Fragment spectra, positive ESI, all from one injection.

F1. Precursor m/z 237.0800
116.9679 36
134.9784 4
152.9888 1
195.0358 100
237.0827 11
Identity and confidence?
Probably not a sample metabolite as such: calcium adduct ion, CaC8H21O3S+. Estimated probability 0.93. RT 74.8 min.

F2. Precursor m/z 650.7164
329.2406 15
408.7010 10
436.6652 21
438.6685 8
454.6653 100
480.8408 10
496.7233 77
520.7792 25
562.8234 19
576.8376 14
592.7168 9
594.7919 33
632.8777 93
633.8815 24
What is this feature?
The ion is C44H92NO+. This scan alone may not settle the call. RT 74.6 min.

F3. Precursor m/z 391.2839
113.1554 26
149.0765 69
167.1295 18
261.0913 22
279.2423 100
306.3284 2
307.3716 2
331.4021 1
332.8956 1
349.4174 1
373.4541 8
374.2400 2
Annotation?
Best ion formula, uncertain: C24H39O4+. This scan alone may not settle the call. Some main peaks are unassigned, so the spectrum may be mixed. RT 76.0 min.

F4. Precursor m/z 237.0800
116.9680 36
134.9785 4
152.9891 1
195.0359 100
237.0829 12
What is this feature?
Probably not a sample metabolite as such: calcium adduct ion, CaC8H21O3S+. Estimated probability 0.93. RT 75.8 min.

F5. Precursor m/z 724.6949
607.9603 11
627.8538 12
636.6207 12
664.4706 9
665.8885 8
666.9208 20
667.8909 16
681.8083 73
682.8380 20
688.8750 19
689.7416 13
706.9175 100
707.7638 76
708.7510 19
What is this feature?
Best ion formula, uncertain: C49H90NO2+. This scan alone may not settle the call. RT 75.1 min.

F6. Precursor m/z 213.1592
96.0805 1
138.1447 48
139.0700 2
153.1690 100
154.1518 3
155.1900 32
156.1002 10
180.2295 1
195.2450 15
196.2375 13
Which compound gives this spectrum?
The ion is C11H21N2O2+. This scan alone may not settle the call. Some main peaks are unassigned, so the spectrum may be mixed. RT 74.5 min.

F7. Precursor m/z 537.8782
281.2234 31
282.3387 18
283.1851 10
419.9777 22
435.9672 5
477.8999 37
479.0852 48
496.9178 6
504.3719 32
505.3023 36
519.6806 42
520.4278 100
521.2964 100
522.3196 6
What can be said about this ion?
Likely inorganic or metal-containing ion. This scan alone may not settle the call. Estimated probability 0.78. RT 75.5 min.

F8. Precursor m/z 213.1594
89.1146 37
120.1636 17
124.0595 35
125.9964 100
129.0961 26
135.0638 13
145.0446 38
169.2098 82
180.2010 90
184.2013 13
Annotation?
Best ion formula, uncertain: C11H21N2O2+. RT 75.5 min.

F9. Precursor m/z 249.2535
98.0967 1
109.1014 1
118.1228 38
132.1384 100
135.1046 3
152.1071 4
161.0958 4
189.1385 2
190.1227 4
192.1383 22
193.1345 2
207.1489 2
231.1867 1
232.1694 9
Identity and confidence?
Low-mass fragments fit 132.1384 C7H18NO+, 118.1228 C6H16NO+. No confident formula. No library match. RT 75.2 min.

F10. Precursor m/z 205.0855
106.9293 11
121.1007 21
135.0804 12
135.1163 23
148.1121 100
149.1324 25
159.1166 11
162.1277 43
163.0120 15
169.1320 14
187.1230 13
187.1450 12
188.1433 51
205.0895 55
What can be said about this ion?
Best ion formula, uncertain: C12H13O3+. This scan alone may not settle the call. RT 75.0 min.

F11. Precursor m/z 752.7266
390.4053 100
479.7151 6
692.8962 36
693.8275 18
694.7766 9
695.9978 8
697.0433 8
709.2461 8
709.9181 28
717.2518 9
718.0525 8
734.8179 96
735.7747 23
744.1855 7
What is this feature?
Best ion formula, uncertain: C51H94NO2+. RT 76.0 min.

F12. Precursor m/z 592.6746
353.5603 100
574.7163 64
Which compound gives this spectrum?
Best ion formula, uncertain: C41H86N+. This scan alone may not settle the call. RT 75.3 min.

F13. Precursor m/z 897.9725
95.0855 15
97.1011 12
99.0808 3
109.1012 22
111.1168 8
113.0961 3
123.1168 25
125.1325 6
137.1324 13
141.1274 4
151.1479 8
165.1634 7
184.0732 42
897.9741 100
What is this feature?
Low-mass fragments fit 165.1634 C12H21+, 151.1479 C11H19+, 137.1324 C10H17+, 125.1325 C9H17+, 123.1168 C9H15+, 111.1168 C8H15+, 109.1012 C8H13+, 97.1011 C7H13+, 95.0855 C7H11+. No confident formula. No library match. RT 75.5 min.

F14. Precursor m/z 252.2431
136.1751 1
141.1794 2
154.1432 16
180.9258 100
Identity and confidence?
The ion is C15H30N3+. This scan alone may not settle the call. Some main peaks are unassigned, so the spectrum may be mixed. RT 75.2 min.

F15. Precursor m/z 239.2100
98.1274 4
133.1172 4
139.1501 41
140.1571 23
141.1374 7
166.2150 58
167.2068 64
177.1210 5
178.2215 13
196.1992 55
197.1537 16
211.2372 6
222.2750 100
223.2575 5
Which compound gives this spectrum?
The ion is C14H27N2O+. This scan alone may not settle the call. Some main peaks are unassigned, so the spectrum may be mixed. RT 75.0 min.

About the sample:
Source: Homo sapiens
Acquired on: LTQ Orbitrap Velos
Study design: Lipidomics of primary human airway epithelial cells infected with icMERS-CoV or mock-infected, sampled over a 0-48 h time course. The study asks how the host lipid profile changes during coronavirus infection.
This injection: material: primary human airway epithelial cells; method: lipidomics LC-MS/MS positive mode, HSS T3 column, LTQ Orbitrap Velos; treatment: mock infection; time: 12 h
Project: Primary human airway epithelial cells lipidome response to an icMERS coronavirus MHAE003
